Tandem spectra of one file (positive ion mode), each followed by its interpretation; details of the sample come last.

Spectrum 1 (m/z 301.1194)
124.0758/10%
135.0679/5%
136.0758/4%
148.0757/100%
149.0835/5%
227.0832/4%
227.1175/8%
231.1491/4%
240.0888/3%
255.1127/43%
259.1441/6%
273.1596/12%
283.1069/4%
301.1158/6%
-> Fragments: 255.1127 C15H15N2O2+, 227.1175 C14H15N2O+, 148.0757 C9H10NO+, 136.0758 C8H10NO+, 124.0758 C7H10NO+. C16H17N2O4+; most likely C16H16N2O4 as [M+H]+. No structure assigned. Confidence 0.88. RT = 3.1 min

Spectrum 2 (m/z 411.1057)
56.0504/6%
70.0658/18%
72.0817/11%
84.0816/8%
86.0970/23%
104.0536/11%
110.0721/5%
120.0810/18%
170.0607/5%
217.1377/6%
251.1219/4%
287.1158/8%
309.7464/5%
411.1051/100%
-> Fragments with one fitting formula: 120.0810 C8H10N+, 86.0970 C5H12N+, 70.0658 C4H8N+. Possible markers: 120.0810 (phenylalanine immonium), 86.0970 (leucine or isoleucine immonium), 70.0658 (proline immonium). RT = 3.0 min

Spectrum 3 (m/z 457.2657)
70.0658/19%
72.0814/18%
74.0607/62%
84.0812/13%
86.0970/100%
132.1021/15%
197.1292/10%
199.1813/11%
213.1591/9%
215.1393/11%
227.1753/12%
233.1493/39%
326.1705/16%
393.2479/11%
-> C21H37N4O7+; most likely C21H36N4O7 as [M+H]+. No structure assigned. Class: Polypeptides. Confidence 0.85. RT = 3.1 min

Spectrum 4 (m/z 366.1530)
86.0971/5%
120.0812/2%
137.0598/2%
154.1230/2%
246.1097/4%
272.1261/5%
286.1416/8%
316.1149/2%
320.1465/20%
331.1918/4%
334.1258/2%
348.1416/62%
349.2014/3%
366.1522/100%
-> Fragments with one fitting formula: 86.0971 C5H12N+. Candidate ion formulas, none certain: C16H25NNaO7+ (score 0.35, explains 79%). RT = 3.1 min

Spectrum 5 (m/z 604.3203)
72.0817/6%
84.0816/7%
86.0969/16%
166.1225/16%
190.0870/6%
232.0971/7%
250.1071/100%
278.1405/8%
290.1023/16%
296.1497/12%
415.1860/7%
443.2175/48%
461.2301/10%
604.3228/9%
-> Fragments with one fitting formula: 86.0969 C5H12N+. Possible markers: 86.0969 (leucine or isoleucine immonium). RT = 3.5 min

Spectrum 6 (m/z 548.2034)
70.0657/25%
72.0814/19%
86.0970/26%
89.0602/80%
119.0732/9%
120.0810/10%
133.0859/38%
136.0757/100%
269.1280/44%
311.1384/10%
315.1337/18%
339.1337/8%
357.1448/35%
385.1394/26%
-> Fragments: 357.1448 C19H21N2O5+, 269.1280 C16H17N2O2+, 136.0757 C8H10NO+. C29H30N3O8+; most likely C29H29N3O8 as [M+H]+. No structure assigned. Class: Carboxylic acids and derivatives. Confidence 0.89. RT = 2.9 min.
Possible structures for C29H29N3O8 [M+H]+ (probability): CC(=O)NC1Cc2cccc(c2)Oc2cc(ccc2O)CC(C(=O)O)NC(=O)C(Cc2ccc(O)cc2)NC1=O 26% | CC(=O)NC1Cc2ccc(cc2)Oc2cc(ccc2O)CC(C(=O)O)N=C(O)C(Cc2ccc(O)cc2)N=C1O 19% | CC(=O)NC1Cc2ccc(O)c(c2)Oc2ccc(cc2)CC(C(=O)O)NC(=O)C(Cc2ccc(O)cc2)NC1=O (in silico) 3% | something else 52%

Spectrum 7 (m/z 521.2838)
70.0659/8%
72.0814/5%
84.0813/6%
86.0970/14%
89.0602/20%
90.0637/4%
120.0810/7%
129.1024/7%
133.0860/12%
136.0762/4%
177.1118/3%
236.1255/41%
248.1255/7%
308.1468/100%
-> Fragments with one fitting formula: 133.0860 C6H13O3+, 129.1024 C6H13N2O+, 120.0810 C8H10N+, 89.0602 C4H9O2+, 86.0970 C5H12N+. Possible markers: 89.0602 (polyethylene glycol unit). RT = 2.8 min

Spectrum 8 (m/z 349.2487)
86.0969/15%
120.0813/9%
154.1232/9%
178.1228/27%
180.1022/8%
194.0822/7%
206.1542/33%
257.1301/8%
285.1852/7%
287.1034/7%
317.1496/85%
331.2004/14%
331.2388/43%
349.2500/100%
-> Losses from the precursor: H2O to 331.2388. Fragments with one fitting formula: 154.1232 C9H16NO+, 120.0813 C8H10N+, 86.0969 C5H12N+. Possible markers: 86.0969 (leucine or isoleucine immonium). RT = 3.1 min

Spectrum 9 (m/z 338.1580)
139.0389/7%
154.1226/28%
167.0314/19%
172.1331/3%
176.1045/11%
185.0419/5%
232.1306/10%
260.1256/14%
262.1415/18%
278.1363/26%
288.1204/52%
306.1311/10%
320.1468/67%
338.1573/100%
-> Losses from the precursor: C6H10O5 to 176.1045. Fragments with one fitting formula: 154.1226 C9H16NO+, 139.0389 C7H7O3+. Candidate ion formulas, none certain: C15H25NNaO6+ (score 0.43, explains 98%). RT = 3.0 min

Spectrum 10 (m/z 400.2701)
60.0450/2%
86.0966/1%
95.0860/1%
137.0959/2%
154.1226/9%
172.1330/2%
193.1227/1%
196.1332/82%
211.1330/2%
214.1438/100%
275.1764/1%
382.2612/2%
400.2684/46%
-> Candidate ion formulas, none certain: C21H38NO6+ (score 0.80, explains 93%). If right, neutral C21H37NO6, [M+H]+. Assuming C21H38NO6+: assigned ions: 214.1438 C11H20NO3+, 196.1332 C11H18NO2+, 154.1226 C9H16NO+. RT = 3.2 min

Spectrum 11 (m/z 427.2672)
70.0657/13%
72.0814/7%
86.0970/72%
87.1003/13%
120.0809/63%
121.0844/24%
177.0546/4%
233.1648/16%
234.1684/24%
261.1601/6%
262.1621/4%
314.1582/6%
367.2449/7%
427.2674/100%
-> Fragments with one fitting formula: 120.0809 C8H10N+, 86.0970 C5H12N+, 72.0814 C4H10N+, 70.0657 C4H8N+. Possible markers: 120.0809 (phenylalanine immonium), 86.0970 (leucine or isoleucine immonium), 70.0657 (proline immonium). RT = 3.1 min

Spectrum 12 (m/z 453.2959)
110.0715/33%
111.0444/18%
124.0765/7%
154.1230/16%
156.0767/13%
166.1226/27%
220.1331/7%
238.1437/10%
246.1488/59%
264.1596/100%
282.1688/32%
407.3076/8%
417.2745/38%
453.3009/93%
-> Fragments with one fitting formula: 166.1226 C10H16NO+, 156.0767 C6H10N3O2+, 154.1230 C9H16NO+, 111.0444 C6H7O2+, 110.0715 C5H8N3+. Possible markers: 110.0715 (histidine immonium). Candidate ion formulas, none certain: C24H41N2O6+ (score 0.40, explains 66%). RT = 3.5 min

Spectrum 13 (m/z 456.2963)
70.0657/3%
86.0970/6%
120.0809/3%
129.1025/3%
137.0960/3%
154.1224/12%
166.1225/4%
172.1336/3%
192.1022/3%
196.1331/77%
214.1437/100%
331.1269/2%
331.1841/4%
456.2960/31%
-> Candidate ion formulas, none certain: C24H42NO7+ (score 0.61, explains 78%). If right, neutral C24H41NO7, [M+H]+. Assuming C24H42NO7+: fragment formulas: 214.1437 C11H20NO3+, 196.1331 C11H18NO2+, 154.1224 C9H16NO+, 86.0970 C5H12N+. RT = 3.2 min

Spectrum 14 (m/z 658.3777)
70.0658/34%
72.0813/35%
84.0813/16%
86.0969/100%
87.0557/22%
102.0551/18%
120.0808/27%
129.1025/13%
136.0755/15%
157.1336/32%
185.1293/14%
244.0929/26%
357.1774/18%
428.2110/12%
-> Fragments with one fitting formula: 157.1336 C8H17N2O+, 120.0808 C8H10N+, 86.0969 C5H12N+, 72.0813 C4H10N+, 70.0658 C4H8N+. Possible markers: 120.0808 (phenylalanine immonium), 86.0969 (leucine or isoleucine immonium), 70.0658 (proline immonium). RT = 2.8 min

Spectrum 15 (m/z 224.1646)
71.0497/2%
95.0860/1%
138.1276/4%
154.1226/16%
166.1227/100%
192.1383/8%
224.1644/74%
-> Fragment formulas: 192.1383 C12H18NO+, 166.1227 C10H16NO+, 154.1226 C9H16NO+. Tentatively 2-(3-oxobutyl)-2-azaspiro[4.5]decan-3-one, CC(=O)CCN1CC2(CCCCC2)CC1=O (C13H21NO2, [M+H]+). Confidence 0.54. RT = 3.5 min.
Possible structures for C13H21NO2 [M+H]+ (probability): 2-(3-oxobutyl)-2-azaspiro[4.5]decan-3-one, CC(=O)CCN1CC2(CCCCC2)CC1=O 54% | something else 46%

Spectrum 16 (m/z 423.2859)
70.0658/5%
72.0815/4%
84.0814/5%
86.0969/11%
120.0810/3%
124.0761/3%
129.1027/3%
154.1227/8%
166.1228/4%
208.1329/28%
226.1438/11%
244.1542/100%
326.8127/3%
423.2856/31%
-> Fragments with one fitting formula: 154.1227 C9H16NO+, 86.0969 C5H12N+. Candidate ion formulas, none certain: C23H39N2O5+ (score 0.26, explains 90%). RT = 3.2 min

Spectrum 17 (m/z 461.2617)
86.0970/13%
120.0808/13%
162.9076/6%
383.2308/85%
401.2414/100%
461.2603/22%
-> Losses from the precursor: C2H4O2 to 401.2414. Fragment formulas: 401.2414 C21H34N2NaO4+, 383.2308 C21H32N2NaO3+, 120.0808 C8H10N+, 86.0970 C5H12N+. Tentative composition C23H38N2NaO6+. Confidence 0.68. RT = 3.4 min

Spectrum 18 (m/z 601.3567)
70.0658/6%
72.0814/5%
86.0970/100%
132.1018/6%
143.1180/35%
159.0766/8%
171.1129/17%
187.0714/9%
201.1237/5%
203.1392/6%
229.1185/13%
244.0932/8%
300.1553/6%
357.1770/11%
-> C27H49N6O9+; most likely C27H48N6O9 as [M+H]+. No structure assigned. Confidence 0.77. RT = 3.0 min

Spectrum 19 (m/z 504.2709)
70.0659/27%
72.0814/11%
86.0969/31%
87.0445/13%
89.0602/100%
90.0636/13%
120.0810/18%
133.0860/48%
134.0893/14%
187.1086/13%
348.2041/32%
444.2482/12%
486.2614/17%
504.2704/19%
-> Losses from the precursor: H2O to 486.2614. Fragments with one fitting formula: 133.0860 C6H13O3+, 120.0810 C8H10N+, 89.0602 C4H9O2+, 87.0445 C4H7O2+, 86.0969 C5H12N+. Possible markers: 133.0860 (polyethylene glycol unit), 120.0810 (phenylalanine immonium), 89.0602 (polyethylene glycol unit). Candidate ion formulas, none certain: C26H38N3O7+ (score 0.19, explains 80%). RT = 2.8 min

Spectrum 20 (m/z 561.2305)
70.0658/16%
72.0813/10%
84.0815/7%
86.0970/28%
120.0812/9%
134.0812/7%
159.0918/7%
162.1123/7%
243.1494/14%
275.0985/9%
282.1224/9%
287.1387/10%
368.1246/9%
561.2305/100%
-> Fragments with one fitting formula: 162.1123 C7H16NO3+, 159.0918 C10H11N2+, 120.0812 C8H10N+, 86.0970 C5H12N+, 72.0813 C4H10N+. Possible markers: 159.0918 (tryptophan immonium), 120.0812 (phenylalanine immonium), 86.0970 (leucine or isoleucine immonium). RT = 3.2 min

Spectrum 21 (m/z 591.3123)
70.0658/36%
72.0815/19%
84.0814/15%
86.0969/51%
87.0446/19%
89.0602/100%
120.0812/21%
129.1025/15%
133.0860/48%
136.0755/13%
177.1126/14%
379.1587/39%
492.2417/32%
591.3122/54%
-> C26H44N6NaO8+; most likely C26H44N6O8 as [M+Na]+. No structure assigned. Another ion of the same compound would help confirm this. Confidence 0.87. RT = 3.0 min

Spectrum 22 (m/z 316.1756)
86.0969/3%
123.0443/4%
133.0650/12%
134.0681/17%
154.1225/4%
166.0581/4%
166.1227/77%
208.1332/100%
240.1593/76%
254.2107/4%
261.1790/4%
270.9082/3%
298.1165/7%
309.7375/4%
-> Candidate ion formulas, none certain: C15H26NO6+ (score 0.69, explains 62%). Assuming C15H26NO6+: fragment formulas: 240.1593 C13H22NO3+, 208.1332 C12H18NO2+, 166.1227 C10H16NO+, 133.0650 C9H9O+. RT = 3.3 min

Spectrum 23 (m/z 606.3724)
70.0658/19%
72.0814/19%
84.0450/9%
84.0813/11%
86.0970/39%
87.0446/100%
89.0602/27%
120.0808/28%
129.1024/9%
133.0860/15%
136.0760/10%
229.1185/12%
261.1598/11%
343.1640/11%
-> Fragments with one fitting formula: 120.0808 C8H10N+, 89.0602 C4H9O2+, 87.0446 C4H7O2+, 86.0970 C5H12N+, 70.0658 C4H8N+. Possible markers: 120.0808 (phenylalanine immonium), 89.0602 (polyethylene glycol unit), 86.0970 (leucine or isoleucine immonium). RT = 3.1 min

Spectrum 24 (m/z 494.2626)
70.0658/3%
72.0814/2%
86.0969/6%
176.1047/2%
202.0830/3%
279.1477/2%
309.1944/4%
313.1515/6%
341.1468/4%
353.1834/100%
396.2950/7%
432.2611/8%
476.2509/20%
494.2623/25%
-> Fragments with one fitting formula: 86.0969 C5H12N+. Candidate ion formulas, none certain: C26H37N3NaO5+ (score 0.15, explains 88%). RT = 3.3 min

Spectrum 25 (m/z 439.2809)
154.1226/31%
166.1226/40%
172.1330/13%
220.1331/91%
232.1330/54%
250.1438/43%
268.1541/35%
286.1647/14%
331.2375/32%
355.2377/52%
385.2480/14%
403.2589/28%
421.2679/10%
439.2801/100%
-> Candidate ion formulas, none certain: C23H39N2O6+ (score 0.68, explains 91%). If right, neutral C23H38N2O6, [M+H]+. Assuming C23H39N2O6+: assigned ions: 355.2377 C22H31N2O2+, 250.1438 C14H20NO3+, 232.1330 C14H18NO2+, 220.1331 C13H18NO2+. RT = 3.2 min

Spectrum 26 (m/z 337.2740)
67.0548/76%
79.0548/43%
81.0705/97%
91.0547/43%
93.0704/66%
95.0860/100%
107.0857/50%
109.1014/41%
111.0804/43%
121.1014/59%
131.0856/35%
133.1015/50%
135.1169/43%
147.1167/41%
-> Fragment formulas: 95.0860 C7H11+, 93.0704 C7H9+, 81.0705 C6H9+, 67.0548 C5H7+. Likely the lipid MG 18:2 (C21H38O4, [M+H-H2O]+). Confidence 0.86. RT = 3.5 min

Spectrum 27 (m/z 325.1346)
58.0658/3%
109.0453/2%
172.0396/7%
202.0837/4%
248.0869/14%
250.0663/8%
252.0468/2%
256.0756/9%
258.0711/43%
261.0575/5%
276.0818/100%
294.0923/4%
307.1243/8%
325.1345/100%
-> Assigned ions: 307.1243 C19H16FN2O+, 276.0818 C18H11FNO+, 258.0711 C18H9FN+, 250.0663 C16H9FNO+, 248.0869 C17H11FN+, 172.0396 C10H6NO2+. Tentatively CNCCCC1(c2ccc(F)cc2)OC(=O)c2cc(C#N)ccc21 (C19H17FN2O2, [M+H]+). Class: Benzene and substituted derivatives. Confidence 0.54. RT = 3.3 min.
Possible structures for C19H17FN2O2 [M+H]+ (probability): CNCCCC1(c2ccc(F)cc2)OC(=O)c2cc(C#N)ccc21 54% | something else 46%

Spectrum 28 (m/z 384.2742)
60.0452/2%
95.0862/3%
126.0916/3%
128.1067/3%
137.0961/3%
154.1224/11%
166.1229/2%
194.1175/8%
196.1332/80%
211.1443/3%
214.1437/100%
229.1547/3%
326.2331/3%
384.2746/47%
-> Candidate ion formulas, none certain: C21H38NO5+ (score 0.83, explains 82%). Assuming C21H38NO5+: fragment formulas: 214.1437 C11H20NO3+, 196.1332 C11H18NO2+, 194.1175 C11H16NO2+, 154.1224 C9H16NO+. RT = 3.3 min

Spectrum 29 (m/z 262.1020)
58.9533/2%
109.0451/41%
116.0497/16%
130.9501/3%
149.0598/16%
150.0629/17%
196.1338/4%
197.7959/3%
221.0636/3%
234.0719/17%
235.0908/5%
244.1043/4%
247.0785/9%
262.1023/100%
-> Losses from the precursor: HCN to 235.0908, C2H4 to 234.0719. Fragments with one fitting formula: 116.0497 C8H6N+. RT = 3.4 min

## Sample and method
Source: Homo sapiens
Instrument: Q Exactive
Sample: material: feces; method: C18 reverse phase, ESI positive, Q Exactive; time: visit T3; treatment: anti-inflammatory diet; clinical group: rheumatoid arthritis; extract: methanol-water (1:1)
Title: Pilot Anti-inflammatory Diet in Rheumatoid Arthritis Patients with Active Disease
Keywords: rheumatoid arthritis, diet
